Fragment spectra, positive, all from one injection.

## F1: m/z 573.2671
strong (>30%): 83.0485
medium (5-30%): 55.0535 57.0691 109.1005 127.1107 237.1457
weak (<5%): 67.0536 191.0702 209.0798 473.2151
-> [M+Na]+ of C29H42O10, probably Neohelmanthicin B, CC=C(C)C(=O)OC(c1cc(OC)c2c(c1)OCO2)C(C)OC(=O)C(C)(O)C(C)OC(=O)CCCCCCC. (p = 0.77). Retention time: 4.4 min.
Possible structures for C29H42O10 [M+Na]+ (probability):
  77% Neohelmanthicin B, CC=C(C)C(=O)OC(c1cc(OC)c2c(c1)OCO2)C(C)OC(=O)C(C)(O)C(C)OC(=O)CCCCCCC
  23% none of these
Annotated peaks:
  55.0535 = C4H7+
  57.0691 = C4H9+
  83.0485 = C5H7O+ (piece *C(=O)C(C)=CC)
  109.1005 = C8H13+
  127.1107 = C8H15O+ (piece *C(=O)CCCCCCC)
  209.0798 = C11H13O4+
  237.1457 = C12H22NaO3+

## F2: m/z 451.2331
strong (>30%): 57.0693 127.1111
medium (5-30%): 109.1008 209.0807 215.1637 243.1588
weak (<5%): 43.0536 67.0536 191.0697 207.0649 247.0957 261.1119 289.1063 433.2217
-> Tentative formulas, best first: C24H35O8+ (score 0.79, explains 98%); C25H31N4O4+ (score 0.19, explains 98%). Top candidate: [M+H]+ of C24H34O8. If C24H35O8+: peaks explained: 247.0957 C14H15O4+, 243.1588 C13H23O4+, 215.1637 C12H23O3+, 209.0807 C11H13O4+, 191.0697 C11H11O3+, 127.1111 C8H15O+, 109.1008 C8H13+, 57.0693 C4H9+. Retention time: 4.4 min.

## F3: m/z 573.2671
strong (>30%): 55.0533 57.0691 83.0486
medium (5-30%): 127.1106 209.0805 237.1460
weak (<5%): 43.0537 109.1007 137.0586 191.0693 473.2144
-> [M+Na]+ of C29H42O10, probably Neohelmanthicin B, CC=C(C)C(=O)OC(c1cc(OC)c2c(c1)OCO2)C(C)OC(=O)C(C)(O)C(C)OC(=O)CCCCCCC. (p = 0.77). Retention time: 4.4 min.
Possible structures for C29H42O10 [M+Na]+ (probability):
  77% Neohelmanthicin B, CC=C(C)C(=O)OC(c1cc(OC)c2c(c1)OCO2)C(C)OC(=O)C(C)(O)C(C)OC(=O)CCCCCCC
  23% none of these
Annotated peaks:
  55.0533 = C4H7+
  57.0691 = C4H9+
  83.0486 = C5H7O+ (piece *C(=O)C(C)=CC)
  109.1007 = C8H13+
  127.1106 = C8H15O+ (piece *C(=O)CCCCCCC)
  209.0805 = C11H13O4+
  237.1460 = C12H22NaO3+

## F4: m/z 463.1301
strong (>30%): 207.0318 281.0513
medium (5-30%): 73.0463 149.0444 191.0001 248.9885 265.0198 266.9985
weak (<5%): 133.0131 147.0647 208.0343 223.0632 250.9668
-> Likely siloxane background ion. (p = 0.95). Retention time: 4.5 min.

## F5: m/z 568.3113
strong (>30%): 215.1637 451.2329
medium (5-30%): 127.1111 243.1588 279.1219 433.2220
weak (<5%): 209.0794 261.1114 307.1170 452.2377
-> Ion formula probably C29H46NO10+. (p = 0.69). Retention time: 4.5 min.
Possible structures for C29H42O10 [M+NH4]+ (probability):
  39% Neohelmanthicin B, CC=C(C)C(=O)OC(c1cc(OC)c2c(c1)OCO2)C(C)OC(=O)C(C)(O)C(C)OC(=O)CCCCCCC
  61% none of these
Annotated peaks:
  127.1111 = C8H15O+
  209.0794 = C11H13O4+
  215.1637 = C12H23O3+
  243.1588 = C13H23O4+
  279.1219 = C15H19O5+
  433.2220 = C24H33O7+
  451.2329 = C24H35O8+

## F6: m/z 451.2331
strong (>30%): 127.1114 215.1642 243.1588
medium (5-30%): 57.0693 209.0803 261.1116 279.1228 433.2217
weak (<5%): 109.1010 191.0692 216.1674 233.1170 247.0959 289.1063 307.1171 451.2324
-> Tentative formulas, best first: C24H35O8+ (score 0.87, explains 96%); C25H31N4O4+ (score 0.12, explains 96%). Top candidate: [M+H]+ of C24H34O8. If C24H35O8+: assigned ions: 433.2217 C24H33O7+, 279.1228 C15H19O5+, 261.1116 C15H17O4+, 243.1588 C13H23O4+, 215.1642 C12H23O3+, 209.0803 C11H13O4+, 127.1114 C8H15O+, 57.0693 C4H9+. Losses from the precursor: H2O to 433.2217. Retention time: 4.5 min.

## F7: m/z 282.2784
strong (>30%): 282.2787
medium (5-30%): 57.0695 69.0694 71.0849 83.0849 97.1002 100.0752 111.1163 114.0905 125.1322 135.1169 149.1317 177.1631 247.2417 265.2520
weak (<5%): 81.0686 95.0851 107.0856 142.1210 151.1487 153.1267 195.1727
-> A weak lead: FA 18:1 amide, C18H35NO, [M+H]+. (p = 0.56). Retention time: 4.5 min.
Annotated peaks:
  57.0695 = C4H9+
  69.0694 = C5H9+
  71.0849 = C5H11+
  81.0686 = C6H9+
  83.0849 = C6H11+
  95.0851 = C7H11+
  97.1002 = C7H13+
  100.0752 = C5H10NO+
  107.0856 = C8H11+
  111.1163 = C8H15+
  114.0905 = C6H12NO+
  125.1322 = C9H17+
  135.1169 = C10H15+
  149.1317 = C11H17+
  151.1487 = C11H19+
  153.1267 = C10H17O+
  195.1727 = C13H23O+ (C5H13N lost)
  247.2417 = C18H31+ (H2O + NH3 lost)
  265.2520 = C18H33O+ (NH3 lost)
  282.2787 = precursor

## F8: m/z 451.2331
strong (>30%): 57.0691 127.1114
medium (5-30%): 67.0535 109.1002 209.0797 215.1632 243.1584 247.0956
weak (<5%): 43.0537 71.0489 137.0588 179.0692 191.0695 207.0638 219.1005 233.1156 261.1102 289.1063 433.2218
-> Tentative formulas, best first: C24H35O8+ (score 0.81, explains 100%); C25H31N4O4+ (score 0.09, explains 100%); C23H36N2O5P+ (score 0.09, explains 100%). Top candidate: [M+H]+ of C24H34O8. If C24H35O8+: main product ions: 433.2218 C24H33O7+, 289.1063 C16H17O5+, 247.0956 C14H15O4+, 243.1584 C13H23O4+, 215.1632 C12H23O3+, 209.0797 C11H13O4+, 191.0695 C11H11O3+, 127.1114 C8H15O+, 109.1002 C8H13+, 67.0535 C5H7+, 57.0691 C4H9+. Retention time: 4.5 min.

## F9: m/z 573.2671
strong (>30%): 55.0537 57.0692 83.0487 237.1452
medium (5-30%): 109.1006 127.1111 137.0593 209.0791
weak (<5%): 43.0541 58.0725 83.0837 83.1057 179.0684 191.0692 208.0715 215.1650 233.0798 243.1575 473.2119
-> [M+Na]+ of C29H42O10, probably Neohelmanthicin B, CC=C(C)C(=O)OC(c1cc(OC)c2c(c1)OCO2)C(C)OC(=O)C(C)(O)C(C)OC(=O)CCCCCCC. (p = 0.77). Retention time: 4.5 min.
Possible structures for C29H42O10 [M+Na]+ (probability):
  77% Neohelmanthicin B, CC=C(C)C(=O)OC(c1cc(OC)c2c(c1)OCO2)C(C)OC(=O)C(C)(O)C(C)OC(=O)CCCCCCC
  23% none of these
Annotated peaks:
  55.0537 = C4H7+
  57.0692 = C4H9+
  83.0487 = C5H7O+ (piece *C(=O)C(C)=CC)
  109.1006 = C8H13+
  127.1111 = C8H15O+ (piece *C(=O)CCCCCCC)
  137.0593 = C8H9O2+
  237.1452 = C12H22NaO3+

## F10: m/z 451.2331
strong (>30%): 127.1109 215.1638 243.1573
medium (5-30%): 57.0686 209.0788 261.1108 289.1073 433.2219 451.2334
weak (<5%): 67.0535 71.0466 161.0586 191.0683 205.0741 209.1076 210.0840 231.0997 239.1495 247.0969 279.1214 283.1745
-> Tentative formulas, best first: C25H31N4O4+ (score 0.57, explains 97%). Top candidate: [M+H]+ of C25H30N4O4. If C25H31N4O4+: fragment formulas: 433.2219 C25H29N4O3+, 289.1073 C17H13N4O+, 261.1108 C15H17O4+, 215.1638 C12H23O3+, 127.1109 C8H15O+, 57.0686 C4H9+. Losses from the precursor: H2O to 433.2219. Retention time: 4.5 min.

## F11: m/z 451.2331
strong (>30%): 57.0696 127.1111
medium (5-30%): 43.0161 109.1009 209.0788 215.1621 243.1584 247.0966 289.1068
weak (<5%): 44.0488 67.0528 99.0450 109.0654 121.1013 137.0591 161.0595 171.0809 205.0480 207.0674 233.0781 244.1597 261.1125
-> Tentative formulas, best first: C25H31N4O4+ (score 0.18, explains 97%). By mass alone: 109.1009 C8H13+, 57.0696 C4H9+. Retention time: 4.5 min.

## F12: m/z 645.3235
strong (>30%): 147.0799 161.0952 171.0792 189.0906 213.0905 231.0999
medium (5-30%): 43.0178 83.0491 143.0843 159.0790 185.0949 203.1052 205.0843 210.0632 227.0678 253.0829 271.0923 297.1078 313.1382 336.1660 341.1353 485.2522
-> Ion formula probably C33H50NaO11+. This scan alone may not settle the call. (p = 0.74). Retention time: 4.6 min.
Annotated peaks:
  43.0178 = C2H3O+
  83.0491 = C5H7O+
  143.0843 = C11H11+
  147.0799 = C10H11O+
  159.0790 = C11H11O+
  161.0952 = C11H13O+
  171.0792 = C12H11O+
  185.0949 = C13H13O+
  189.0906 = C12H13O2+
  210.0632 = C12H11NaO2+•
  213.0905 = C14H13O2+
  227.0678 = C12H12NaO3+
  253.0829 = C14H14NaO3+
  271.0923 = C14H16NaO4+
  297.1078 = C16H18NaO4+
  313.1382 = C17H22NaO4+

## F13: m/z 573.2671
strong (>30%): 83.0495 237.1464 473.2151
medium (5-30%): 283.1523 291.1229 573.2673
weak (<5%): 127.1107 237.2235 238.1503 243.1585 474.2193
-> [M+Na]+ of C29H42O10, probably Neohelmanthicin B, CC=C(C)C(=O)OC(c1cc(OC)c2c(c1)OCO2)C(C)OC(=O)C(C)(O)C(C)OC(=O)CCCCCCC. (p = 0.71). Retention time: 4.6 min.
Possible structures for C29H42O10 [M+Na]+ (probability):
  71% Neohelmanthicin B, CC=C(C)C(=O)OC(c1cc(OC)c2c(c1)OCO2)C(C)OC(=O)C(C)(O)C(C)OC(=O)CCCCCCC
  29% none of these
Annotated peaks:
  83.0495 = C5H7O+ (piece *C(=O)C(C)=CC)
  291.1229 = C16H19O5+ (piece *C(C)C(OC(=O)C(C)=CC)c1cc(OC)c2c(c1)OCO2)
  573.2673 = precursor

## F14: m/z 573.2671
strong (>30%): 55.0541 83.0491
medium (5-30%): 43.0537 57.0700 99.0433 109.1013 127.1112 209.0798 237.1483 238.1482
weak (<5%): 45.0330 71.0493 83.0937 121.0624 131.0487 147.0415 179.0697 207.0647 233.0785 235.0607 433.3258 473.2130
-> [M+Na]+ of C29H42O10, probably Neohelmanthicin B, CC=C(C)C(=O)OC(c1cc(OC)c2c(c1)OCO2)C(C)OC(=O)C(C)(O)C(C)OC(=O)CCCCCCC. (p = 0.75). Retention time: 4.6 min.
Possible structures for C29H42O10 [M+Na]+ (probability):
  75% Neohelmanthicin B, CC=C(C)C(=O)OC(c1cc(OC)c2c(c1)OCO2)C(C)OC(=O)C(C)(O)C(C)OC(=O)CCCCCCC
  25% none of these
Annotated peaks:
  43.0537 = C3H7+
  55.0541 = C4H7+
  57.0700 = C4H9+
  83.0491 = C5H7O+ (piece *C(=O)C(C)=CC)
  99.0433 = C5H7O2+ (piece *OC(=O)C(C)=CC)
  109.1013 = C8H13+
  127.1112 = C8H15O+ (piece *C(=O)CCCCCCC)
  209.0798 = C11H13O4+
  235.0607 = C12H11O5+
  237.1483 = C14H21O3+

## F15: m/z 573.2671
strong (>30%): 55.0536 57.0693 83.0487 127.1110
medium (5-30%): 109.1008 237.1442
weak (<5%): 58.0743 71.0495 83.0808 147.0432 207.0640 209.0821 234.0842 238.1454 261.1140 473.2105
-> [M+Na]+ of C29H42O10, probably Neohelmanthicin B, CC=C(C)C(=O)OC(c1cc(OC)c2c(c1)OCO2)C(C)OC(=O)C(C)(O)C(C)OC(=O)CCCCCCC. (p = 0.76). Retention time: 4.6 min.
Possible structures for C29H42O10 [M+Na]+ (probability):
  76% Neohelmanthicin B, CC=C(C)C(=O)OC(c1cc(OC)c2c(c1)OCO2)C(C)OC(=O)C(C)(O)C(C)OC(=O)CCCCCCC
  24% none of these
Annotated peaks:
  55.0536 = C4H7+
  57.0693 = C4H9+
  71.0495 = C4H7O+
  83.0487 = C5H7O+ (piece *C(=O)C(C)=CC)
  109.1008 = C8H13+
  127.1110 = C8H15O+ (piece *C(=O)CCCCCCC)
  237.1442 = C12H22NaO3+
  473.2105 = C24H34NaO8+

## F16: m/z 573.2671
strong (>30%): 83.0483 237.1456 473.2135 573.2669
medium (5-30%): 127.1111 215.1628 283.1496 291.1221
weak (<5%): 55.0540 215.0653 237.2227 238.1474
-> [M+Na]+ of C29H42O10, probably Neohelmanthicin B, CC=C(C)C(=O)OC(c1cc(OC)c2c(c1)OCO2)C(C)OC(=O)C(C)(O)C(C)OC(=O)CCCCCCC. (p = 0.71). Retention time: 4.6 min.
Possible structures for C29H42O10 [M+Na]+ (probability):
  71% Neohelmanthicin B, CC=C(C)C(=O)OC(c1cc(OC)c2c(c1)OCO2)C(C)OC(=O)C(C)(O)C(C)OC(=O)CCCCCCC
  29% none of these
Annotated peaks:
  55.0540 = C4H7+
  83.0483 = C5H7O+ (piece *C(=O)C(C)=CC)
  127.1111 = C8H15O+ (piece *C(=O)CCCCCCC)
  215.1628 = C12H23O3+ (piece *C(C)(O)C(C)OC(=O)CCCCCCC)
  237.1456 = C12H22NaO3+
  291.1221 = C16H19O5+ (piece *C(C)C(OC(=O)C(C)=CC)c1cc(OC)c2c(c1)OCO2)
  573.2669 = precursor

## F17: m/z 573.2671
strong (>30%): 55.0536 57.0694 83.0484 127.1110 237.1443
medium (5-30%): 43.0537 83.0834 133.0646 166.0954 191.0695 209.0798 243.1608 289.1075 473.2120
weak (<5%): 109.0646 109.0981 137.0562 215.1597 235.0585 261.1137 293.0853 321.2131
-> [M+Na]+ of C29H42O10, probably Neohelmanthicin B, CC=C(C)C(=O)OC(c1cc(OC)c2c(c1)OCO2)C(C)OC(=O)C(C)(O)C(C)OC(=O)CCCCCCC. (p = 0.76). Retention time: 4.6 min.
Possible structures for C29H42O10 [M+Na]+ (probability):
  76% Neohelmanthicin B, CC=C(C)C(=O)OC(c1cc(OC)c2c(c1)OCO2)C(C)OC(=O)C(C)(O)C(C)OC(=O)CCCCCCC
  24% none of these
Annotated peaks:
  43.0537 = C3H7+
  55.0536 = C4H7+
  57.0694 = C4H9+
  83.0484 = C5H7O+ (piece *C(=O)C(C)=CC)
  109.0646 = C7H9O+
  127.1110 = C8H15O+ (piece *C(=O)CCCCCCC)
  133.0646 = C9H9O+
  191.0695 = C11H11O3+
  209.0798 = C11H13O4+
  237.1443 = C12H22NaO3+
  289.1075 = C16H17O5+
  473.2120 = C24H34NaO8+

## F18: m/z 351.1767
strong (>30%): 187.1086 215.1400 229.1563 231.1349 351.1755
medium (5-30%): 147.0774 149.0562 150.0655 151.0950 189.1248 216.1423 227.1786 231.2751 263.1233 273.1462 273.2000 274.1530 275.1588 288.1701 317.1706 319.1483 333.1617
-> Likely formula C17H28O6 ([M+Na]+, ion C17H28NaO6+). (p = 0.74). Retention time: 4.6 min.
Annotated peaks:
  147.0774 = C8H12NaO+
  149.0562 = C7H10NaO2+
  151.0950 = C6H15O4+
  187.1086 = C11H16NaO+
  189.1248 = C11H18NaO+
  215.1400 = C13H20NaO+
  229.1563 = C14H22NaO+
  231.1349 = C13H20NaO2+
  263.1233 = C13H20NaO4+ (C4H8O2 lost)
  274.1530 = C15H23NaO3+•
  351.1755 = precursor

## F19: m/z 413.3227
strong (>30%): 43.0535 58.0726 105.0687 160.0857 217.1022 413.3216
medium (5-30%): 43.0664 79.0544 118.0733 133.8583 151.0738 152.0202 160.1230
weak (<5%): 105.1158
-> Likely formula C22H46O5 ([M+Na]+, ion C22H46NaO5+). This scan alone may not settle the call. (p = 0.74). Retention time: 4.7 min.
Possible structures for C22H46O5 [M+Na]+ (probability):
  35% 2-[2-[2-(2-tetradecoxyethoxy)ethoxy]ethoxy]ethanol, CCCCCCCCCCCCCCOCCOCCOCCOCCO
  65% none of these
Annotated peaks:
  43.0535 = C3H7+
  79.0544 = C6H7+
  105.0687 = C8H9+
  413.3216 = precursor

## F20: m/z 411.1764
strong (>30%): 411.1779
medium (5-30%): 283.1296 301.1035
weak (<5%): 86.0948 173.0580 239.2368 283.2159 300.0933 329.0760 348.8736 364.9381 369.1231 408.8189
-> Ion formula probably C22H28NaO6+. (p = 0.68). Retention time: 4.7 min.
Annotated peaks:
  173.0580 = C9H10NaO2+
  283.1296 = C16H20NaO3+
  301.1035 = C15H18NaO5+
  411.1779 = precursor

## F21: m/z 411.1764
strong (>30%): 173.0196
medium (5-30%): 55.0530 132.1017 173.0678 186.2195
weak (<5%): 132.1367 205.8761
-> Ion formula probably C22H28NaO6+. (p = 0.68). Retention time: 4.7 min.
Annotated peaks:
  55.0530 = C4H7+
  173.0196 = C8H6NaO3+

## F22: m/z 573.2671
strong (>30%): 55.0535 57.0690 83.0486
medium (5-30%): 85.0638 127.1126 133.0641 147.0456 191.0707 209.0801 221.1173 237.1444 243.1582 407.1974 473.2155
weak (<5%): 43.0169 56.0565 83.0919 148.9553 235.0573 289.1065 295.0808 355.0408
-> [M+Na]+ of C29H42O10, probably Neohelmanthicin B, CC=C(C)C(=O)OC(c1cc(OC)c2c(c1)OCO2)C(C)OC(=O)C(C)(O)C(C)OC(=O)CCCCCCC. (p = 0.76). Retention time: 4.7 min.
Possible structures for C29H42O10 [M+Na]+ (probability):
  76% Neohelmanthicin B, CC=C(C)C(=O)OC(c1cc(OC)c2c(c1)OCO2)C(C)OC(=O)C(C)(O)C(C)OC(=O)CCCCCCC
  24% none of these
Annotated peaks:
  55.0535 = C4H7+
  57.0690 = C4H9+
  83.0486 = C5H7O+ (piece *C(=O)C(C)=CC)
  85.0638 = C5H9O+ (piece *C(=O)C(C)=CC)
  127.1126 = C8H15O+ (piece *C(=O)CCCCCCC)
  133.0641 = C9H9O+
  191.0707 = C11H11O3+
  209.0801 = C11H13O4+
  221.1173 = C13H17O3+
  237.1444 = C12H22NaO3+
  243.1582 = C13H23O4+ (piece *C(=O)C(C)(O)C(C)OC(=O)CCCCCCC)

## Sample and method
Source: Thapsia garganica
Preparation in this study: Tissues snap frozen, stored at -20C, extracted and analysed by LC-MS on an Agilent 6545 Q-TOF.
Study: Thapsia Chemical Defense
Repository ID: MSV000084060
